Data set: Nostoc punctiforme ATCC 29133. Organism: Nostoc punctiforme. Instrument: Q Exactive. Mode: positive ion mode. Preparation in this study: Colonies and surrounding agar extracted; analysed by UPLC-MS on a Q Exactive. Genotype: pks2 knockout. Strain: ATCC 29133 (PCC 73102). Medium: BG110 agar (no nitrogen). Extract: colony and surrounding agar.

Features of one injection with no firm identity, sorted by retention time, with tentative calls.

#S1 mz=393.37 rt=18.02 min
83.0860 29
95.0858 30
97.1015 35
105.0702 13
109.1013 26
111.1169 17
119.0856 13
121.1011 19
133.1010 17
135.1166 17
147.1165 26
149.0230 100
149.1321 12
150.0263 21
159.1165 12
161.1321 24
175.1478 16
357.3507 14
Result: Small ions: 133.1010 C10H13+, 121.1011 C9H13+, 119.0856 C9H11+, 111.1169 C8H15+, 109.1013 C8H13+, 105.0702 C8H9+, 97.1015 C7H13+, 95.0858 C7H11+, 83.0860 C6H11+.

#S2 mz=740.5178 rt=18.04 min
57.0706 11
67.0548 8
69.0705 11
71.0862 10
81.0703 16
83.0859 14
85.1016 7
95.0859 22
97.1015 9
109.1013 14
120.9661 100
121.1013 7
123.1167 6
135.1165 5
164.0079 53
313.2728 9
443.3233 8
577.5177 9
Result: Small ions: 123.1167 C9H15+, 121.1013 C9H13+, 109.1013 C8H13+, 97.1015 C7H13+, 95.0859 C7H11+, 85.1016 C6H13+, 83.0859 C6H11+, 81.0703 C6H9+, 71.0862 C5H11+, 69.0705 C5H9+, 67.0548 C5H7+, 57.0706 C4H9+.

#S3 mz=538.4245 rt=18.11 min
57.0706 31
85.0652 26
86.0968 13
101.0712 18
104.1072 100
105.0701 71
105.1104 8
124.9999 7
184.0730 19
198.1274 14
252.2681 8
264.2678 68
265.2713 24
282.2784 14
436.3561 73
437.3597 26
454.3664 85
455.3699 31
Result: Small ions: 105.0701 C8H9+, 104.1072 C5H14NO+, 101.0712 C4H9N2O+, 86.0968 C5H12N+, 85.0652 C5H9O+, 57.0706 C4H9+. Often a marker: 104.1072 (choline); isomers are possible.

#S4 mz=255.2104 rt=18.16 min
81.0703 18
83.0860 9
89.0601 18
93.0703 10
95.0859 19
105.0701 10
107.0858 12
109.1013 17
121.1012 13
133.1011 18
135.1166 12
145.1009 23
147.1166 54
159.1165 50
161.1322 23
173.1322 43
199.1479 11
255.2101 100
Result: Small ions: 135.1166 C10H15+, 133.1011 C10H13+, 121.1012 C9H13+, 109.1013 C8H13+, 107.0858 C8H11+, 105.0701 C8H9+, 95.0859 C7H11+, 93.0703 C7H9+, 83.0860 C6H11+, 81.0703 C6H9+.

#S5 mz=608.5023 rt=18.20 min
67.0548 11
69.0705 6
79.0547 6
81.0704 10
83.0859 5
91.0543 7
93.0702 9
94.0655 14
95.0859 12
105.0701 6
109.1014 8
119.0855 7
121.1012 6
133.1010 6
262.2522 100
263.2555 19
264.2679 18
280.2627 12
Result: Small ions: 133.1010 C10H13+, 121.1012 C9H13+, 119.0855 C9H11+, 109.1014 C8H13+, 105.0701 C8H9+, 95.0859 C7H11+, 94.0655 C6H8N+, 93.0702 C7H9+, 91.0543 C7H7+, 81.0704 C6H9+, 79.0547 C6H7+, 69.0705 C5H9+, 67.0548 C5H7+.

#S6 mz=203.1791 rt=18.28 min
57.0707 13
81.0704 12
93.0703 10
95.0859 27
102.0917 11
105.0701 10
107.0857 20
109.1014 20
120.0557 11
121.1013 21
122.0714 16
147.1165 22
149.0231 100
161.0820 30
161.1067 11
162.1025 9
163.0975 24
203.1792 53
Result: Small ions: 121.1013 C9H13+, 109.1014 C8H13+, 107.0857 C8H11+, 105.0701 C8H9+, 95.0859 C7H11+, 93.0703 C7H9+, 81.0704 C6H9+.

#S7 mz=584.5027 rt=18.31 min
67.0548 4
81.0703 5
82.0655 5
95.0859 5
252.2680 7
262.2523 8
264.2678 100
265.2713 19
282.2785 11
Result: Small ions: 95.0859 C7H11+, 81.0703 C6H9+.

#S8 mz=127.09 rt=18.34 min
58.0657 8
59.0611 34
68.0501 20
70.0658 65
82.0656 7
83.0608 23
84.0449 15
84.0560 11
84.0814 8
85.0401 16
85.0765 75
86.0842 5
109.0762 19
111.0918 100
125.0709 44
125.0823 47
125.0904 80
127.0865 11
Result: Unassigned.

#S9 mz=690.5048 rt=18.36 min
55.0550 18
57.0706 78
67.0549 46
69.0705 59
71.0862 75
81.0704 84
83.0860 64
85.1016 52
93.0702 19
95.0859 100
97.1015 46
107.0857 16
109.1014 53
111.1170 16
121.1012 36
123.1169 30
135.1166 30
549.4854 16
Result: Small ions: 135.1166 C10H15+, 123.1169 C9H15+, 121.1012 C9H13+, 111.1170 C8H15+, 109.1014 C8H13+, 107.0857 C8H11+, 97.1015 C7H13+, 95.0859 C7H11+, 93.0702 C7H9+, 85.1016 C6H13+, 83.0860 C6H11+, 81.0704 C6H9+, 71.0862 C5H11+, 69.0705 C5H9+, 67.0549 C5H7+.

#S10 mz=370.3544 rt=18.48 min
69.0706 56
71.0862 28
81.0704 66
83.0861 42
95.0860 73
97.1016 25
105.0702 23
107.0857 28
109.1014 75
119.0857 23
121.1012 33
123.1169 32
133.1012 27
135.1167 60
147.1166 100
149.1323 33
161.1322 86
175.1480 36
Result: Small ions: 149.1323 C11H17+, 147.1166 C11H15+, 135.1167 C10H15+, 133.1012 C10H13+, 123.1169 C9H15+, 121.1012 C9H13+, 119.0857 C9H11+, 109.1014 C8H13+, 107.0857 C8H11+, 105.0702 C8H9+, 97.1016 C7H13+, 95.0860 C7H11+, 83.0861 C6H11+, 81.0704 C6H9+, 71.0862 C5H11+, 69.0706 C5H9+.

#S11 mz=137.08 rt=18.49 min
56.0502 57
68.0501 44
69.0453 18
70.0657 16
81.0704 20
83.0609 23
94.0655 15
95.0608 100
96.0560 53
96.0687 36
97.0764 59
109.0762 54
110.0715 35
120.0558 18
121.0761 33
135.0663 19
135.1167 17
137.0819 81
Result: Small ions: 83.0609 C4H7N2+, 70.0657 C4H8N+, 69.0453 C3H5N2+, 68.0501 C4H6N+, 56.0502 C3H6N+. Often a marker: 70.0657 (proline immonium); isomers are possible.

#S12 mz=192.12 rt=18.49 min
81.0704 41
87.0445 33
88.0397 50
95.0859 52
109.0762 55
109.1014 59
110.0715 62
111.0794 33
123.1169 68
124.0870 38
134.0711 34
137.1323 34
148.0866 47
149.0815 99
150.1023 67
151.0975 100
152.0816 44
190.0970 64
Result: Small ions: 124.0870 C6H10N3+.

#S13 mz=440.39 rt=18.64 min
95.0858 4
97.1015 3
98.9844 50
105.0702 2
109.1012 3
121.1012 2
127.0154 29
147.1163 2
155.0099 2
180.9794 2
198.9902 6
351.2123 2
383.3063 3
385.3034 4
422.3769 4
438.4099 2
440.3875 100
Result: Small ions: 109.1012 C8H13+, 97.1015 C7H13+, 95.0858 C7H11+.

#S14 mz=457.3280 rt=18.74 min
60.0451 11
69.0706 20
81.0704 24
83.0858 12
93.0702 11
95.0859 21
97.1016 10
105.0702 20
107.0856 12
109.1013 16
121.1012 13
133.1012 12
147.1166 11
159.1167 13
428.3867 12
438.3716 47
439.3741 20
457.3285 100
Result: Small ions: 159.1167 C12H15+, 133.1012 C10H13+, 121.1012 C9H13+, 109.1013 C8H13+, 107.0856 C8H11+, 105.0702 C8H9+, 97.1016 C7H13+, 95.0859 C7H11+, 93.0702 C7H9+, 83.0858 C6H11+, 81.0704 C6H9+, 69.0706 C5H9+, 60.0451 C2H6NO+.

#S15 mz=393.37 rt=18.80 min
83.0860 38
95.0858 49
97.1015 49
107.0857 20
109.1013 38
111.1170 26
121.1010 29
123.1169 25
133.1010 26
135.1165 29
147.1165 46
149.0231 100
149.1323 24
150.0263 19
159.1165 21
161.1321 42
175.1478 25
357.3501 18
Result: Small ions: 149.1323 C11H17+, 133.1010 C10H13+, 123.1169 C9H15+, 121.1010 C9H13+, 111.1170 C8H15+, 109.1013 C8H13+, 107.0857 C8H11+, 97.1015 C7H13+, 95.0858 C7H11+, 83.0860 C6H11+.

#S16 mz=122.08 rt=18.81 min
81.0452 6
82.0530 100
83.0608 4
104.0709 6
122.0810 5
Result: Small ions: 104.0709 C4H10NO2+.

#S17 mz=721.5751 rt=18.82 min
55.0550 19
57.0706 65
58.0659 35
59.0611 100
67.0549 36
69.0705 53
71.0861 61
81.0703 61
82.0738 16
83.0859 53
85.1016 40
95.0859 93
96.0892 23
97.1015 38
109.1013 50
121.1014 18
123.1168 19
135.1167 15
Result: Small ions: 135.1167 C10H15+, 123.1168 C9H15+, 121.1014 C9H13+, 109.1013 C8H13+, 97.1015 C7H13+, 95.0859 C7H11+, 85.1016 C6H13+, 83.0859 C6H11+, 81.0703 C6H9+, 71.0861 C5H11+, 69.0705 C5H9+, 67.0549 C5H7+, 59.0611 C2H7N2+, 58.0659 C3H8N+, 57.0706 C4H9+.

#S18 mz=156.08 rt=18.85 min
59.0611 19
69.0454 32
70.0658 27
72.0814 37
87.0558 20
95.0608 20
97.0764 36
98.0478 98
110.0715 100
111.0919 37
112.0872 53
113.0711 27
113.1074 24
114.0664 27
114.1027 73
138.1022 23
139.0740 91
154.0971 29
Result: Unassigned.

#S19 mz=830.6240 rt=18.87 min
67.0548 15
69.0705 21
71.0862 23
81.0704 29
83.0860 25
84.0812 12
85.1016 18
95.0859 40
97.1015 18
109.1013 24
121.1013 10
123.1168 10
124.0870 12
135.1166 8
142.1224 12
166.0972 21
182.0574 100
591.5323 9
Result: Small ions: 124.0870 C6H10N3+, 123.1168 C9H15+, 121.1013 C9H13+, 109.1013 C8H13+, 97.1015 C7H13+, 95.0859 C7H11+, 85.1016 C6H13+, 84.0812 C5H10N+, 83.0860 C6H11+, 81.0704 C6H9+, 71.0862 C5H11+, 69.0705 C5H9+, 67.0548 C5H7+.

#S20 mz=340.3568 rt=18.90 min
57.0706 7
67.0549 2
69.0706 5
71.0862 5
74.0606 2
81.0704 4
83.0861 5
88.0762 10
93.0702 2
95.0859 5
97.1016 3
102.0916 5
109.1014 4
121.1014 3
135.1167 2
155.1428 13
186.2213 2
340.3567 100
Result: Small ions: 135.1167 C10H15+, 121.1014 C9H13+, 109.1014 C8H13+, 102.0916 C5H12NO+, 97.1016 C7H13+, 95.0859 C7H11+, 93.0702 C7H9+, 88.0762 C4H10NO+, 83.0861 C6H11+, 81.0704 C6H9+, 74.0606 C3H8NO+, 71.0862 C5H11+, 69.0706 C5H9+, 67.0549 C5H7+.

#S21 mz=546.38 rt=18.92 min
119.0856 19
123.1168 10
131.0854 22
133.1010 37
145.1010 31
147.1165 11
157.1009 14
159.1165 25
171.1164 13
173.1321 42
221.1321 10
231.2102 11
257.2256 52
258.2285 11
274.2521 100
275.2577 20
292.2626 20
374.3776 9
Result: Small ions: 145.1010 C11H13+, 133.1010 C10H13+, 131.0854 C10H11+, 123.1168 C9H15+, 119.0856 C9H11+.

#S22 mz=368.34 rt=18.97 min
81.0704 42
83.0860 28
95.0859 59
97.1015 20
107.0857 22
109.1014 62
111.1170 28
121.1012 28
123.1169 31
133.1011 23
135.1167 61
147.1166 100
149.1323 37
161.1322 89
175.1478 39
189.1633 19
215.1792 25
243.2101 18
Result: Small ions: 149.1323 C11H17+, 135.1167 C10H15+, 133.1011 C10H13+, 123.1169 C9H15+, 121.1012 C9H13+, 111.1170 C8H15+, 109.1014 C8H13+, 107.0857 C8H11+, 97.1015 C7H13+, 95.0859 C7H11+, 83.0860 C6H11+, 81.0704 C6H9+.

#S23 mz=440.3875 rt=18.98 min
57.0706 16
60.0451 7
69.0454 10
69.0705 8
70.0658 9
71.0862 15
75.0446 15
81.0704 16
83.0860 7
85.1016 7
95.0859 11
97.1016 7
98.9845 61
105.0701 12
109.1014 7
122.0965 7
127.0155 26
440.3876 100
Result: Small ions: 122.0965 C8H12N+, 109.1014 C8H13+, 105.0701 C8H9+, 97.1016 C7H13+, 95.0859 C7H11+, 85.1016 C6H13+, 83.0860 C6H11+, 81.0704 C6H9+, 75.0446 C3H7O2+, 71.0862 C5H11+, 70.0658 C4H8N+, 69.0705 C5H9+, 69.0454 C3H5N2+, 60.0451 C2H6NO+, 57.0706 C4H9+. Often a marker: 70.0658 (proline immonium); isomers are possible.

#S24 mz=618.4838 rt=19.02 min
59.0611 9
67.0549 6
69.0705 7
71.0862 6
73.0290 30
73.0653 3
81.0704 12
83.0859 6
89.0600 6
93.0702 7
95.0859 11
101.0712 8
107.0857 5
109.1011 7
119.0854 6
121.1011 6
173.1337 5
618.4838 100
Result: Small ions: 121.1011 C9H13+, 119.0854 C9H11+, 109.1011 C8H13+, 107.0857 C8H11+, 101.0712 C4H9N2O+, 95.0859 C7H11+, 93.0702 C7H9+, 89.0600 C4H9O2+, 83.0859 C6H11+, 81.0704 C6H9+, 73.0653 C4H9O+, 73.0290 C3H5O2+, 71.0862 C5H11+, 69.0705 C5H9+, 67.0549 C5H7+, 59.0611 C2H7N2+. Often a marker: 89.0600 (polyethylene glycol unit); isomers are possible.

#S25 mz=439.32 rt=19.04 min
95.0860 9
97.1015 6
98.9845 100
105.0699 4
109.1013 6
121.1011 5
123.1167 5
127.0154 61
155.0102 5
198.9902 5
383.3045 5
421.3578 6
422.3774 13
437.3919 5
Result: Small ions: 109.1013 C8H13+, 97.1015 C7H13+, 95.0860 C7H11+.
